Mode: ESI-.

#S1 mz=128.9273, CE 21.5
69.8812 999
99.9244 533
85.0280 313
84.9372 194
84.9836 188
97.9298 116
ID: Likely inorganic or metal-containing ion. Confidence 0.80. The spectrum may be mixed. Retention 7.5 min.

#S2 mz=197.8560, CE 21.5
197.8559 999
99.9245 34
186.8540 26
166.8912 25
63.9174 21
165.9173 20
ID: Likely inorganic or metal-containing ion. Confidence 0.65. Retention 7.5 min.

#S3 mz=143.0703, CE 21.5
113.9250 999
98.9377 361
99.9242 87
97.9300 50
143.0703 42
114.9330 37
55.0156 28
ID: Likely inorganic or metal-containing ion. Confidence 0.80. The spectrum may be mixed. Retention 7.5 min.

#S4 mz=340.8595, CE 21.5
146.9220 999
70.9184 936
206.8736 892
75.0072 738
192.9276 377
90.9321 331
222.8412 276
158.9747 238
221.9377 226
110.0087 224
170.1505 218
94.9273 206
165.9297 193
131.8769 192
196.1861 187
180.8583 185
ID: Likely inorganic or metal-containing ion. Confidence 0.80. Retention 7.5 min.

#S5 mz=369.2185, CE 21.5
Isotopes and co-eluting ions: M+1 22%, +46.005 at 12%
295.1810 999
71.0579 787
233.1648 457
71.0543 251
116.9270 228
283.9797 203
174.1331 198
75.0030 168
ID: Ion formula probably C22H29N2O3-. This scan alone may not settle the call. Retention 7.5 min.

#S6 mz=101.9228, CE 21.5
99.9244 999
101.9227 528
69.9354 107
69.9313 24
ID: Likely inorganic or metal-containing ion. This scan alone may not settle the call. Confidence 0.78. The spectrum may be mixed. Retention 7.5 min.

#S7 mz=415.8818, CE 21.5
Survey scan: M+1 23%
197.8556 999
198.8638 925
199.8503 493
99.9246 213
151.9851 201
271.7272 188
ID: Likely inorganic or metal-containing ion. Confidence 0.80. Retention 7.5 min.

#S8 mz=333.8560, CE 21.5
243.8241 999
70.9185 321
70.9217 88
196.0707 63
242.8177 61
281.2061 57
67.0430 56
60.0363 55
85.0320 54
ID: Likely inorganic or metal-containing ion. Confidence 0.80. Retention 7.5 min.

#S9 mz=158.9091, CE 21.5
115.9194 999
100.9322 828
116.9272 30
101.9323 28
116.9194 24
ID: Likely inorganic or metal-containing ion. Confidence 0.80. The spectrum may be mixed. Retention 7.5 min.

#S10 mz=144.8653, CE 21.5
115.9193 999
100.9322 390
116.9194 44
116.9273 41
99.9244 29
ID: Likely inorganic or metal-containing ion. Confidence 0.80. The spectrum may be mixed. Retention 7.5 min.

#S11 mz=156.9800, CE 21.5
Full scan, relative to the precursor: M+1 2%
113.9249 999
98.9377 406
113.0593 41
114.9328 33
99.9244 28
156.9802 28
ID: Likely inorganic or metal-containing ion. Confidence 0.80. Retention 7.5 min.

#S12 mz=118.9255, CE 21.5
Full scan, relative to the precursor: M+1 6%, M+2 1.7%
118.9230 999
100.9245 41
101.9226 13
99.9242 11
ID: Likely inorganic or metal-containing ion. Confidence 0.80. Retention 7.5 min.

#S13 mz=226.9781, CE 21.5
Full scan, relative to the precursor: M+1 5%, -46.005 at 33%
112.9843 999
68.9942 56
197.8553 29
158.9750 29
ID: Likely inorganic or metal-containing ion. This scan alone may not settle the call. Confidence 0.78. Retention 7.5 min.

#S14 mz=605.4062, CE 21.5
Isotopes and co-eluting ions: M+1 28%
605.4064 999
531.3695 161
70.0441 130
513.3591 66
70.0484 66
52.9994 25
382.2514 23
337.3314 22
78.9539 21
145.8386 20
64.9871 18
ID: Ion formula probably C35H57O8-. Retention 7.5 min.

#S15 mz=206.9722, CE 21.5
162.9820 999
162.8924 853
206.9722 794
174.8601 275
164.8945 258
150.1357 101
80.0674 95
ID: Likely inorganic or metal-containing ion. Confidence 0.80. The spectrum may be mixed. Retention 7.5 min.

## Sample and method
Organism: Solanum lycopersicum
MS platform: Thermo Q Exactive Plus Orbitrap
Preparation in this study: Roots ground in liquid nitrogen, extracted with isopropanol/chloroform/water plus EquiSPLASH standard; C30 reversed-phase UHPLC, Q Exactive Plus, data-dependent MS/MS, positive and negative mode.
Strain: Moneymaker
Treatment: control (no waterlogging)
Material: roots
Method: C30 reversed phase, negative mode
Extract: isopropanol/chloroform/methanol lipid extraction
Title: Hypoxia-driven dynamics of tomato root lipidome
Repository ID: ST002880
